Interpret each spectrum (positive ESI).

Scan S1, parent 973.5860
{128.068 49 / 145.815 51 / 145.818 50 / 152.112 46 / 171.794 57 / 285.774 53 / 301.184 49 / 319.114 118 / 375.171 1000 C21H28O4P+ / 431.233 264 / 531.262 55 / 743.507 49}
Result: Ion formula probably C58H87O8P2+. Elutes at 932 s.
Ranked candidates for C29H43O4P [2M+H]+: CC(C)(C)c1cc2c(c(C(C)(C)C)c1)OP(=O)(O)Oc1c(cc(C(C)(C)C)cc1C(C)(C)C)C2: 0.30; something else: 0.70

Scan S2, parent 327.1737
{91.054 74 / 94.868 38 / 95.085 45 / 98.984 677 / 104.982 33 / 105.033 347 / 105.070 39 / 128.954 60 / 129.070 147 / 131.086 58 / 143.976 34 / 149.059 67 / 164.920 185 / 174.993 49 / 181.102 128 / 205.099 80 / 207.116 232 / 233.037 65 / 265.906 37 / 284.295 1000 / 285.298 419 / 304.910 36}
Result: Ion formula probably C24H23O+. Elutes at 1037 s.

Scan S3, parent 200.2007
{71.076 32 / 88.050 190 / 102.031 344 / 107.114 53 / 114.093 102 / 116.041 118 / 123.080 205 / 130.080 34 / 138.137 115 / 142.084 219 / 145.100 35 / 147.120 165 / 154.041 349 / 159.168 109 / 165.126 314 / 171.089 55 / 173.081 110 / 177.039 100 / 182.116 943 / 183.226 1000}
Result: Ion formula probably C12H26NO+. Much of the strong signal is not assigned to this ion. Elutes at 903 s.

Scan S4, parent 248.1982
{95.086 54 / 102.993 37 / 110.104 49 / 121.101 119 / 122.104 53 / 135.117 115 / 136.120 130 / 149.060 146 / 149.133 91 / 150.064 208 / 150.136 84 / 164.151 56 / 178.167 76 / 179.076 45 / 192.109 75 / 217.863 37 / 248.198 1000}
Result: Ion formula C14H27NNaO+; adduct and structure open. Another ion of the same compound would help confirm this. Elutes at 934 s.

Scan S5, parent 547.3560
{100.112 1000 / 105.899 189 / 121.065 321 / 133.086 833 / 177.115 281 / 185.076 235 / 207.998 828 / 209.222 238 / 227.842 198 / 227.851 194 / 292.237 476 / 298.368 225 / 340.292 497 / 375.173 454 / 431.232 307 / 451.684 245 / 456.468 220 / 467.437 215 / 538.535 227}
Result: Small ions: 133.086 C6H13O3+, 121.065 C8H9O+, 100.112 C6H14N+. Elutes at 923 s.

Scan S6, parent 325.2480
{91.054 97 C7H7+ / 93.070 82 C7H9+ / 95.085 289 C7H11+ / 97.100 98 C7H13+ / 105.033 1000 C7H5O+ / 105.069 99 C8H9+ / 107.049 106 C7H7O+ / 109.101 220 C8H13+ / 121.101 89 C9H13+ / 123.117 146 C9H15+ / 135.080 139 C9H11O+ / 135.116 102 C10H15+ / 137.096 85 C9H13O+ / 137.133 93 C10H17+ / 149.132 83 C11H17+ / 161.133 106 C12H17+ / 163.112 351 C11H15O+ / 195.138 166 C12H19O2+ / 203.106 105 / 205.101 280 / 207.209 80 / 217.195 93 C16H25+ / 229.101 330 / 247.111 114 / 253.216 115 C16H29O2+ (C2H4N2O lost) / 255.139 156 / 271.224 83 / 307.263 201}
Result: Ion formula probably C18H33N2O3+. A better scan would help confirm this. Elutes at 967 s.

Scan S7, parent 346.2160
{91.054 521 C7H7+ / 105.070 67 C8H9+ / 108.984 43 / 117.070 151 C9H9+ / 121.101 32 / 128.953 62 / 129.070 517 C10H9+ / 131.085 893 C10H11+ / 131.928 42 / 157.020 30 / 164.921 40 / 167.086 119 C13H11+ / 171.112 41 / 177.154 34 / 181.101 160 C14H13+ / 182.083 55 / 184.892 39 / 193.102 39 / 207.117 1000 C16H15+ / 233.132 80 C18H17+ / 248.868 36 / 328.263 50}
Result: Ion formula probably C24H28NO+. Elutes at 983 s.

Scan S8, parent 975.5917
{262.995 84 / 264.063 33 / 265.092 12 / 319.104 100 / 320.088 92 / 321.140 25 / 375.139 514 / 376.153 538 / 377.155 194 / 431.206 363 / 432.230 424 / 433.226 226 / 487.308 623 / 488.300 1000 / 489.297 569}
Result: Ion formula probably C58H87O8P2+. The selected precursor is its M+2 isotope peak. Elutes at 939 s.

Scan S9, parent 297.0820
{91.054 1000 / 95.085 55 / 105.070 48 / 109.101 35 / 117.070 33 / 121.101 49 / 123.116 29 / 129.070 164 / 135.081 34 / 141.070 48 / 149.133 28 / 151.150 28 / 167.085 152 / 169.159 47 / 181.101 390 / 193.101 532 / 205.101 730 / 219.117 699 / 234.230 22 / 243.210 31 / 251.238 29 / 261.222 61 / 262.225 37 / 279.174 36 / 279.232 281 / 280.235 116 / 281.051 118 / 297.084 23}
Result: Small ions: 95.085 C7H11+, 91.054 C7H7+. Elutes at 969 s.

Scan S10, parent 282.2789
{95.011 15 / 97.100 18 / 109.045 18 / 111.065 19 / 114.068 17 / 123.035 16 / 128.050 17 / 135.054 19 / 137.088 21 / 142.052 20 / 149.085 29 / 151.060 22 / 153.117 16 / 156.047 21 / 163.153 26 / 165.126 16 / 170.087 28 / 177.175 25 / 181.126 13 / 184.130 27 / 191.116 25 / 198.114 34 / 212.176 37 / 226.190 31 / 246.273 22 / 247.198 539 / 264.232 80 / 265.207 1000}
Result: Ion formula probably C18H36NO+. Much of the strong signal is not assigned to this ion. Elutes at 980 s.

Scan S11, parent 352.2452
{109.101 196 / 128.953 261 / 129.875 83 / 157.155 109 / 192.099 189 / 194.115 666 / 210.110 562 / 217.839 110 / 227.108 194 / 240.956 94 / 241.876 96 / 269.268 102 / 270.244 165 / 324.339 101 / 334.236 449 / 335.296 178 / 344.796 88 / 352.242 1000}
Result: Neutral losses: H2O to 334.236. Small ions: 109.101 C8H13+. Ranked ion formulas (unconfirmed): C18H35NNaO4+ (score 0.16, explains 42%). Elutes at 1084 s.

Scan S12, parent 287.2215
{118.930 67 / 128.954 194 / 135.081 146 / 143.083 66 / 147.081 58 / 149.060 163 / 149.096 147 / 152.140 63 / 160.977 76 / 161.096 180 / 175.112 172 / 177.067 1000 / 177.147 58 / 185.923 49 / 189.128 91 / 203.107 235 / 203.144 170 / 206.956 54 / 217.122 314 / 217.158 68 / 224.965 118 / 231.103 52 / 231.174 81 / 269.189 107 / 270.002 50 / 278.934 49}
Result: Ion formula probably C16H31O4+. A better scan would help confirm this. Elutes at 1052 s.

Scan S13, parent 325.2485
{91.054 395 C7H7+ / 95.085 346 C7H11+ / 105.033 173 C7H5O+ / 105.070 143 C8H9+ / 107.085 148 C8H11+ / 109.101 339 C8H13+ / 114.091 510 C6H12NO+ / 121.101 164 C9H13+ / 123.117 217 C9H15+ / 128.107 275 C7H14NO+ / 135.117 313 C10H15+ / 149.133 338 C11H17+ / 163.148 146 C12H19+ / 182.118 174 C10H16NO2+ / 196.133 279 C11H18NO2+ / 205.101 292 / 229.101 207 / 247.112 154 / 253.216 314 C16H29O2+ (C2H4N2O lost) / 262.216 327 C17H28NO+ (CH5NO2 lost) / 271.226 287 C16H31O3+ (C2H2N2 lost) / 277.217 179 / 289.251 255 / 290.211 387 C18H28NO2+ (H2O + NH3 lost) / 290.258 153 / 307.148 262 / 307.263 1000 / 308.266 381}
Result: Ion formula probably C18H33N2O3+. A better scan would help confirm this. Elutes at 899 s.

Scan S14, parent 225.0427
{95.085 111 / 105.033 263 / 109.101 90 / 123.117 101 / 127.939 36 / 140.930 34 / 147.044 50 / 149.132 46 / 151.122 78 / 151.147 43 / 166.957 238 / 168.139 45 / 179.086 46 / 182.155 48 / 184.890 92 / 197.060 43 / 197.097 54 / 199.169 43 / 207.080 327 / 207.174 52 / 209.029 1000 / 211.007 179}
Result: Unassigned. Elutes at 992 s.

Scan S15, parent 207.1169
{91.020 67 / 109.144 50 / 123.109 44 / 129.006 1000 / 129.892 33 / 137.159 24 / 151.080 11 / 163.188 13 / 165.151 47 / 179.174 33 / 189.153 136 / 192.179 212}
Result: Ion formula C16H15+; adduct and structure open. A better scan would help confirm this. Much of the strong signal is not assigned to this ion. Elutes at 1010 s.

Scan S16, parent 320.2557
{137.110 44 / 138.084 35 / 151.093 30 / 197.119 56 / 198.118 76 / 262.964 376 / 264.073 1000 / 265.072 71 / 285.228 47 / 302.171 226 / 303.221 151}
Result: Ion formula probably C18H35NNaO2+. Another ion of the same compound would help confirm this. Elutes at 899 s.

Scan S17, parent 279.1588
{93.069 212 C7H9+ / 95.085 637 C7H11+ / 99.092 132 / 107.086 260 C8H11+ / 109.101 616 C8H13+ / 111.117 149 C8H15+ / 121.102 295 C9H13+ / 123.081 173 C8H11O+ / 123.116 358 C9H15+ / 124.113 145 / 131.928 129 / 135.116 191 C10H15+ / 137.097 264 C9H13O+ / 137.133 264 C10H17+ / 141.127 176 C9H17O+ / 149.023 931 C8H5O3+ / 149.134 232 / 151.111 173 / 152.984 149 / 159.117 208 C12H15+ / 163.148 232 C12H19+ / 201.047 1000 / 219.057 321 / 223.169 300 C14H23O2+ (C2O2 lost) / 261.092 205 / 261.163 151 / 261.223 372 / 262.223 365}
Result: Ion formula C16H23O4+; adduct and structure open. Class: Benzene and substituted derivatives. Elutes at 1046 s.

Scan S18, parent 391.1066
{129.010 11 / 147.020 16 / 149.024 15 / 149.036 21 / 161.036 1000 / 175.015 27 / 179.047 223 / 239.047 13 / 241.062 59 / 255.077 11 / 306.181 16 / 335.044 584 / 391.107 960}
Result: Reads as metal adduct ion. Elutes at 948 s.

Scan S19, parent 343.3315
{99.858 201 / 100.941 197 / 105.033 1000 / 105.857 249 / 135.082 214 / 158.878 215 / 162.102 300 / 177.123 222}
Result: Ion formula probably C20H43N2O2+. Elutes at 982 s.

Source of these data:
Organism or sample type: Homo sapiens
Acquired on: LTQ Orbitrap Velos
Preparation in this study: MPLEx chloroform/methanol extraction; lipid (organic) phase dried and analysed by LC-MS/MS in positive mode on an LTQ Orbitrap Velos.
This injection: method: lipidomics, positive mode; time: 18 hours; material: Calu-3 2B4 cells; treatment: MERS-CoV expressing RFP infection
Study: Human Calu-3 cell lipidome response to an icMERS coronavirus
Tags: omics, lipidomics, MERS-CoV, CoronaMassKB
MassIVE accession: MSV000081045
